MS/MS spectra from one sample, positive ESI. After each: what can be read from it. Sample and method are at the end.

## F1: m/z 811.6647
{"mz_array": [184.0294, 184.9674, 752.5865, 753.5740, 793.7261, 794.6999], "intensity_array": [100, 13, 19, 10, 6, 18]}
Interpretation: Tentative composition C47H92N2O6P+. A better scan would help confirm this. Observed at 21.9 min.

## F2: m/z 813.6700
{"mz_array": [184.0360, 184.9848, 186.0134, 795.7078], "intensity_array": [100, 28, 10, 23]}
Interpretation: Tentative composition C45H93N2NaO6P+. The selected precursor is its M+2 isotope peak. Observed at 22.1 min.

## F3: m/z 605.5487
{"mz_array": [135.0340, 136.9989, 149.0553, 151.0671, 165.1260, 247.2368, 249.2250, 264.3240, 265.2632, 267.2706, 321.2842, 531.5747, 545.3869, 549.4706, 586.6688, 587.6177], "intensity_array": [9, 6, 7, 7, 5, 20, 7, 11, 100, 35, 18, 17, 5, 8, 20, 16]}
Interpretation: Tentative composition C39H73O4+. Observed at 22.2 min.

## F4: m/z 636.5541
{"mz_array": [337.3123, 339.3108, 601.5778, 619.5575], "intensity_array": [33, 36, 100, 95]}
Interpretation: Likely inorganic or metal-containing ion. Observed at 22.2 min.

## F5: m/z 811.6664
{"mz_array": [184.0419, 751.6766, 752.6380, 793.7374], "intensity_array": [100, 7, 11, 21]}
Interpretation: Tentative composition C45H93N2NaO6P+. A better scan would help confirm this. Observed at 22.3 min.

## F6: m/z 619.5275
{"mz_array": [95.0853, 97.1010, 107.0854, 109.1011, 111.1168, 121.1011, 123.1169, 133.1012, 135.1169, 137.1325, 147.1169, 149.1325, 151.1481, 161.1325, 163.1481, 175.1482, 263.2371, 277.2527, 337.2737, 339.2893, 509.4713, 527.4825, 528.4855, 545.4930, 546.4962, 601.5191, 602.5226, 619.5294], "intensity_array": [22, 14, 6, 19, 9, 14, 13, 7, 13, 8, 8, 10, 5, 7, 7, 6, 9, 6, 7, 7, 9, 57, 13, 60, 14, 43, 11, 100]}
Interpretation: Likely formula C39H70O5 ([M+H]+, ion C39H71O5+). Observed at 22.3 min.
Assigned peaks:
95.0853 C7H11+
97.1010 C7H13+
107.0854 C8H11+
109.1011 C8H13+
111.1168 C8H15+
121.1011 C9H13+
123.1169 C9H15+
133.1012 C10H13+
135.1169 C10H15+
137.1325 C10H17+
147.1169 C11H15+
149.1325 C11H17+
151.1481 C11H19+
161.1325 C12H17+
163.1481 C12H19+
175.1482 C13H19+
263.2371 C18H31O+
277.2527 C19H33O+
337.2737 C21H37O3+
339.2893 C21H39O3+
509.4713 C36H61O+
527.4825 C36H63O2+
545.4930 C36H65O3+
601.5191 C39H69O4+
619.5294 C39H71O5+ (precursor)

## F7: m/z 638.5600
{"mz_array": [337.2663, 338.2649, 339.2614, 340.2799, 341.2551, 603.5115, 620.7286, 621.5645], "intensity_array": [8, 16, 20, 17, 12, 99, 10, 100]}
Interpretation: Tentative composition C39H74NO5+. The selected precursor is its M+2 isotope peak. Observed at 22.3 min.

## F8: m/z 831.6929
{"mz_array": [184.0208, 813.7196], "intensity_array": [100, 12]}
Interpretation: Tentative composition C47H96N2O7P+. A better scan would help confirm this. Some main peaks are unassigned, so the spectrum may be mixed. Observed at 22.4 min.

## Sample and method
Species: Homo sapiens
Acquired on: LTQ Velos ETD
Study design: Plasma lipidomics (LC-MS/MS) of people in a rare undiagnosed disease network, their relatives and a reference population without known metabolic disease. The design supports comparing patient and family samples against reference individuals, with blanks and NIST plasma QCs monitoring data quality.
Run details: method: LC-MS/MS lipidomics positive mode; clinical group: undiagnosed disease network participant (proband or relative); material: blood plasma
Study: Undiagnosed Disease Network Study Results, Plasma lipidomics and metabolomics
